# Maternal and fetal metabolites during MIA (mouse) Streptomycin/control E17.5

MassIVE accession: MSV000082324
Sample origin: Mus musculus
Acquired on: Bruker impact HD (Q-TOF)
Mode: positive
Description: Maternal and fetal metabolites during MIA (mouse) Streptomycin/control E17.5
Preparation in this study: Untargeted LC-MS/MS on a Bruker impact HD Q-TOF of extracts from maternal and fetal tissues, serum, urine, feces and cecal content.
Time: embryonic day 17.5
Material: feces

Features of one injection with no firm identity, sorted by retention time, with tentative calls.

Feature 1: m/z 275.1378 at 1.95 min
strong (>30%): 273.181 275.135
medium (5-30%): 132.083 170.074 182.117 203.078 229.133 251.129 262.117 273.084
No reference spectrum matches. Formula: undetermined. Precursor loses CH2O2 to 229.133.

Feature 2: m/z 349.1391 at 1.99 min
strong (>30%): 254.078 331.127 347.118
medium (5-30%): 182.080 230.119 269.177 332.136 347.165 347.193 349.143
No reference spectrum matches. Formula: undetermined. Precursor loses H2O to 331.127.

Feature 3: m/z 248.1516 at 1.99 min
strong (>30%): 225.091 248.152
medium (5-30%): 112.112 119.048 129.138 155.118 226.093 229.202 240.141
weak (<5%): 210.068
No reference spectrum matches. Formula: undetermined. By mass alone: 155.118 C8H15N2O+, 129.138 C7H17N2+, 112.112 C7H14N+.

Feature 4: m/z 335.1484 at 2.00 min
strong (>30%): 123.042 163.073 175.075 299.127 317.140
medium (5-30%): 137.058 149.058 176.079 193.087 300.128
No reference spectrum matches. Formula: undetermined. Precursor loses 2 H2O to 299.127.

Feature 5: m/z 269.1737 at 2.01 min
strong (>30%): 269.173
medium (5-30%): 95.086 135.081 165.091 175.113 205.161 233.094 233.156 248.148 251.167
Tentative composition C15H25O4+.

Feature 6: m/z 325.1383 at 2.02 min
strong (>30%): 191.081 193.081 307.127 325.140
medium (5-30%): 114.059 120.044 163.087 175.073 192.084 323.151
The ion is C15H21N2O6+. A better scan would help confirm this.

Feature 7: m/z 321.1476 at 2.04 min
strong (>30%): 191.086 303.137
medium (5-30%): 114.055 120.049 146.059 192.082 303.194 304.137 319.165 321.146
Tentative composition C13H25N2O5S+. A better scan would help confirm this.

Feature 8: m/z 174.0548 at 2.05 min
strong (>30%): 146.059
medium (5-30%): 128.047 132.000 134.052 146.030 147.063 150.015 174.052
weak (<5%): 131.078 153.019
C10H8NO2+; most likely C10H7NO2 as [M+H]+. No structure assigned. A better scan would help confirm this. Estimated probability 0.92.
Peak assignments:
  146.059 = C9H8NO+
Ranked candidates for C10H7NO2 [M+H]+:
  2-quinolinecarboxylic acid, O=C(O)c1ccc2ccccc2n1: 0.42
  other: 0.58

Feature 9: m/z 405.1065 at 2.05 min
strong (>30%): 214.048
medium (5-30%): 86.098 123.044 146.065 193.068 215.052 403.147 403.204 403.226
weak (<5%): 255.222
Tentative composition C20H18N2NaO6+. Another ion of the same compound would help confirm this.

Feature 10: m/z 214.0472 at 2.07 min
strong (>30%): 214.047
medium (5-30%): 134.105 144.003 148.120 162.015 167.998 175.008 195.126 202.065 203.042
The ion is C10H9NNaO3+. Another ion of the same compound would help confirm this.

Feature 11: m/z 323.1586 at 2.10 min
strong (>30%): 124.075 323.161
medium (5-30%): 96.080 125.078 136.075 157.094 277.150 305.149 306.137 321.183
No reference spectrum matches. Ranked ion formulas (unconfirmed): C16H23N2O5+ 0.24. By mass alone: 136.075 C8H10NO+, 124.075 C7H10NO+, 96.080 C6H10N+.

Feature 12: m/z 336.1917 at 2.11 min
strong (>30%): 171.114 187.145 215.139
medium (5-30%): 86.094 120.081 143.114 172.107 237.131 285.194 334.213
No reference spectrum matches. Formula: undetermined. By mass alone: 172.107 C7H14N3O2+, 120.081 C8H10N+.

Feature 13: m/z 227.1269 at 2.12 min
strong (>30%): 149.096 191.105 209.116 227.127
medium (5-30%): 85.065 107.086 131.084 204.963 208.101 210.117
Tentatively 12-hydroxyjasmonic acid, O=C(O)CC1CCC(=O)C1CC=CCCO or a related isomer (C12H18O4, [M+H]+). Estimated probability 0.68.
Peak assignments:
  85.065 = C5H9O+
  107.086 = C8H11+
  131.084 = C10H11+
  149.096 = C10H13O+
  191.105 = C12H15O2+
  209.116 = C12H17O3+
  227.127 = C12H19O4+ precursor
Ranked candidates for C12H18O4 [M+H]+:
  12-hydroxyjasmonic acid, O=C(O)CC1CCC(=O)C1CC=CCCO: 0.44
  4'-hydroxyjasmonic acid, CC(O)C=CCC1C(=O)CCC1CC(=O)O: 0.03
  other: 0.53

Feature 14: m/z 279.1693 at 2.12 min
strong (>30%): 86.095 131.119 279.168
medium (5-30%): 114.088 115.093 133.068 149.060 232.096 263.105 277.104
Tentative composition C15H23N2O3+.

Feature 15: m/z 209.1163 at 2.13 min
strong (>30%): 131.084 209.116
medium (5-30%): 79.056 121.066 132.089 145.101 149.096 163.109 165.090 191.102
The ion is C12H17O3+.

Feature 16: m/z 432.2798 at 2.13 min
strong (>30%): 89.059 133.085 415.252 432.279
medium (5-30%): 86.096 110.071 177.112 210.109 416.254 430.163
[M+NH4]+ of C18H38O10, probably Nonaethylene glycol, OCCOCCOCCOCCOCCOCCOCCOCCOCCO. Class: Organooxygen compounds. A better scan would help confirm this. Estimated probability 0.81.
Peak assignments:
  89.059 = C4H9O2+ from *CCOCCO
  133.085 = C6H13O3+ from *CCOCCOCCO
  177.112 = C8H17O4+ from *CCOCCOCCOCCO
  415.252 = C18H39O10+
  432.279 = C18H42NO10+ precursor
Ranked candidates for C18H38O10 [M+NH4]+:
  Nonaethylene glycol, OCCOCCOCCOCCOCCOCCOCCOCCOCCO: 0.81
  other: 0.19

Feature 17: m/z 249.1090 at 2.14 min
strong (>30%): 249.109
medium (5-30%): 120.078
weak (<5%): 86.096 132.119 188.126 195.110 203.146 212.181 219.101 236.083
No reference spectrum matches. Formula: undetermined. By mass alone: 86.096 C5H12N+.

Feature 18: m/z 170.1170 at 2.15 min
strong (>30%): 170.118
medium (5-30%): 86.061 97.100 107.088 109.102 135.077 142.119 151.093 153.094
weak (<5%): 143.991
Tentative composition C9H16NO2+.

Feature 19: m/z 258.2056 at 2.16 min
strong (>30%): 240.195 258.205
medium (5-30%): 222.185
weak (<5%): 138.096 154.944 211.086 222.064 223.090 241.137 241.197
Tentative composition C14H28NO3+. A better scan would help confirm this. Estimated probability 0.89.
Peak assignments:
  222.185 = C14H24NO+
  240.195 = C14H26NO2+
  258.205 = C14H28NO3+ precursor

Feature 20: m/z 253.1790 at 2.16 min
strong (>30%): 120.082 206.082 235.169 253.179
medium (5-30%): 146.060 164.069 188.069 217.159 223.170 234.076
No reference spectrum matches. Formula: undetermined. Precursor loses H2O to 235.169.

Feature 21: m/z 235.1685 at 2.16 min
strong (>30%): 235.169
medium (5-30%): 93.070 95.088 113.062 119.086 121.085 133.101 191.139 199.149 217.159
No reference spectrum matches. Formula: undetermined. By mass alone: 133.101 C10H13+, 93.070 C7H9+.

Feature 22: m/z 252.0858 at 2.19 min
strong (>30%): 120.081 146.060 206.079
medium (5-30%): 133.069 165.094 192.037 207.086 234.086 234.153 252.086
The ion is C12H14NO5+. A better scan would help confirm this.

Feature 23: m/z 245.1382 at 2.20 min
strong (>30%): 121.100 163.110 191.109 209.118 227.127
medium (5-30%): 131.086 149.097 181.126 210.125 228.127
Tentative composition C12H21O5+.

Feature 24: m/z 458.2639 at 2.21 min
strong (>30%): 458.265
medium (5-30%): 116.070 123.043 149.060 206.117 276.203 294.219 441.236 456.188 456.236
C25H36N3O5+; most likely C25H35N3O5 as [M+H]+. No structure assigned. Estimated probability 0.80.
Peak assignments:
  116.070 = C5H10NO2+
  123.043 = C7H7O2+
  149.060 = C9H9O2+
  206.117 = C12H16NO2+
  294.219 = C18H30O3+•
  441.236 = C25H33N2O5+
  458.265 = C25H36N3O5+ precursor

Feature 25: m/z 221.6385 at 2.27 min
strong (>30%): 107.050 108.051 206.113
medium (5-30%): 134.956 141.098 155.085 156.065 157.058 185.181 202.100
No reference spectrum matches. Formula: undetermined.

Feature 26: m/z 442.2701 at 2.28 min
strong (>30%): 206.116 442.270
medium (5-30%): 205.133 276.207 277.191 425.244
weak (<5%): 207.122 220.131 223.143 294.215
C25H36N3O4+; most likely C25H35N3O4 as [M+H]+. No structure assigned. Class: Phenols. Estimated probability 0.86.
Peak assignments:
  205.133 = C12H17N2O+
  206.116 = C12H16NO2+
  223.143 = C12H19N2O2+
  276.207 = C16H26N3O+
  425.244 = C25H33N2O4+
  442.270 = C25H36N3O4+ precursor
Ranked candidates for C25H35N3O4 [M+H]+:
  NCCCCN(CCCNC(=O)CCc1ccc(O)cc1)C(=O)CCc1ccc(O)cc1 (in silico): 0.11
  O=C(CCc1ccc(O)cc1)NCCCCNCCCNC(=O)CCc1ccc(O)cc1 (in silico): 0.05
  other: 0.84

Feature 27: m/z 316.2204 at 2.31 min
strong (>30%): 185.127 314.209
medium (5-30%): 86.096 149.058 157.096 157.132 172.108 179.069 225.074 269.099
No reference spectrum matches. Formula: undetermined. By mass alone: 86.096 C5H12N+.

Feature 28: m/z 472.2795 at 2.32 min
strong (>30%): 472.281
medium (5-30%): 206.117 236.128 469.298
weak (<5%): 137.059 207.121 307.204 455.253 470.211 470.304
Tentative composition C26H38N3O5+. Estimated probability 0.59.
Peak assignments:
  137.059 = C8H9O2+
  206.117 = C12H16NO2+
  236.128 = C13H18NO3+
  455.253 = C26H35N2O5+
  472.281 = C26H38N3O5+ precursor

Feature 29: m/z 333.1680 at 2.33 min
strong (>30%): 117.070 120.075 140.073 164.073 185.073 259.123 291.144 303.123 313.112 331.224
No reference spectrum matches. Formula: undetermined. By mass alone: 117.070 C9H9+.

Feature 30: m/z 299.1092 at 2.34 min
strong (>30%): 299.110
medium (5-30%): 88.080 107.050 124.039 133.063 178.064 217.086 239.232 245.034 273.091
Tentative composition C12H20NaO7+. Another ion of the same compound would help confirm this.
